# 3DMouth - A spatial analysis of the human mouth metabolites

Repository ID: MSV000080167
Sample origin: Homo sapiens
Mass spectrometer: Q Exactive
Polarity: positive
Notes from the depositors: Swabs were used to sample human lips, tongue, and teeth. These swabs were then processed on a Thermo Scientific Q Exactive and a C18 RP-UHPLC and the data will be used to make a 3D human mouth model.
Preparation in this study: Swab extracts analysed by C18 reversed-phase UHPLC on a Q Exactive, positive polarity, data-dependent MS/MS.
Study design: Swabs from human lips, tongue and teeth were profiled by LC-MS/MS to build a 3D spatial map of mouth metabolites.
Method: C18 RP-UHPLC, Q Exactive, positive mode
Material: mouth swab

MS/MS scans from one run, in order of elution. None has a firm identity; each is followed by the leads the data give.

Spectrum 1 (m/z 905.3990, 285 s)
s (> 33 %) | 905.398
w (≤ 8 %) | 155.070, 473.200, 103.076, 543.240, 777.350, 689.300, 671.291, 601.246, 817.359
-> Ion formula probably C40H66NaO21+. Estimated probability 0.58.
Fragment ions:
103.076 C5H11O2+
543.240 C24H40NaO12+
601.246 C26H42NaO14+
777.350 C34H58NaO18+
905.398 C40H66NaO21+ (precursor)

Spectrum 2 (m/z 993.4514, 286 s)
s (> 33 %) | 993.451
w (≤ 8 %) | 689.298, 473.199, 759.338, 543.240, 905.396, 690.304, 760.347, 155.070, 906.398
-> Ion C44H74NaO23+, likely [M+Na]+ of C44H74O23; structure open. This ion alone may not settle the call. Estimated probability 0.73.
Fragment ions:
689.298 C30H50NaO16+
690.304 C30H51NaO16+•
760.347 C34H57NaO17+•
905.396 C40H66NaO21+ loss of C4H8O2
993.451 C44H74NaO23+ (precursor)

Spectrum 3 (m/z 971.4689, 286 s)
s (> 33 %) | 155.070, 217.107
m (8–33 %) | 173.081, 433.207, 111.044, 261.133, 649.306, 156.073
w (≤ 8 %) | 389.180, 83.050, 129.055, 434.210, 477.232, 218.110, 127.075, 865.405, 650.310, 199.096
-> Ion formula probably C44H75O23+. This ion alone may not settle the call. Estimated probability 0.88.
Fragment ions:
83.050 C5H7O+
111.044 C6H7O2+
129.055 C6H9O3+
173.081 C8H13O4+
217.107 C10H17O5+
261.133 C12H21O6+
389.180 C18H29O9+
433.207 C20H33O10+
477.232 C22H37O11+
649.306 C30H49O15+

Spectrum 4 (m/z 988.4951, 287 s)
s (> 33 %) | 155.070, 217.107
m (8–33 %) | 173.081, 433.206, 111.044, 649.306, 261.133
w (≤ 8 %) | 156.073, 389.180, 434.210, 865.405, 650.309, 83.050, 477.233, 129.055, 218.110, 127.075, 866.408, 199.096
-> Ion C44H78NO23+, likely [M+NH4]+ of C44H74O23; structure open. Estimated probability 0.78.
Fragment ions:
83.050 C5H7O+
111.044 C6H7O2+
129.055 C6H9O3+
173.081 C8H13O4+
217.107 C10H17O5+
261.133 C12H21O6+
389.180 C18H29O9+
433.206 C20H33O10+
477.233 C22H37O11+
649.306 C30H49O15+

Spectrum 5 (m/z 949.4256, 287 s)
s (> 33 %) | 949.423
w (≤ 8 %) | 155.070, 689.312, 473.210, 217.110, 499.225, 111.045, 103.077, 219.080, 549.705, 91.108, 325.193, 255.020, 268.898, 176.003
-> Ion C42H70NaO22+, likely [M+Na]+ of C42H70O22; structure open. This ion alone may not settle the call. Estimated probability 0.73.
Fragment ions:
103.077 C5H11O2+
111.045 C6H7O2+
689.312 C25H53O21+
949.423 C42H70NaO22+ (precursor)

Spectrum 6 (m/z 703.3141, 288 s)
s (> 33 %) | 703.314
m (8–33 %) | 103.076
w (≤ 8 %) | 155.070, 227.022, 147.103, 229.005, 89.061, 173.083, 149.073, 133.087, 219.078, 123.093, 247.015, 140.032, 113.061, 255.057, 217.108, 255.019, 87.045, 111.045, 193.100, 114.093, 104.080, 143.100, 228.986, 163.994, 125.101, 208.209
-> Ion C31H52NaO16+, likely [M+Na]+ of C31H52O16; structure open. Class: Carboxylic acids and derivatives. This ion alone may not settle the call. Estimated probability 0.86.
Fragment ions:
87.045 C4H7O2+
103.076 C5H11O2+
113.061 C6H9O2+
133.087 C6H13O3+
217.108 C10H17O5+
703.314 C31H52NaO16+ (precursor)

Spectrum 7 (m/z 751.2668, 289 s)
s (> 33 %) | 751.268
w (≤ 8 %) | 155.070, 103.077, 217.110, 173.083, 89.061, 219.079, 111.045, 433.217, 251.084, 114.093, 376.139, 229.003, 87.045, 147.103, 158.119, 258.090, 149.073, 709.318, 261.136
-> Fragments with one fitting formula: 158.119 C8H16NO2+, 147.103 C7H15O3+, 114.093 C6H12NO+, 111.045 C6H7O2+, 87.045 C4H7O2+.

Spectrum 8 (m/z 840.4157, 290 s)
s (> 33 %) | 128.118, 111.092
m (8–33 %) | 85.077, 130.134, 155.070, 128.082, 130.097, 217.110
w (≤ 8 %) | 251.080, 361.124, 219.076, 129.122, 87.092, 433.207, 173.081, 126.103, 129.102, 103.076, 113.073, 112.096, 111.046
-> Fragments with one fitting formula: 130.134 C6H16N3+, 130.097 C5H12N3O+, 111.092 C6H11N2+, 87.092 C4H11N2+, 85.077 C4H9N2+.
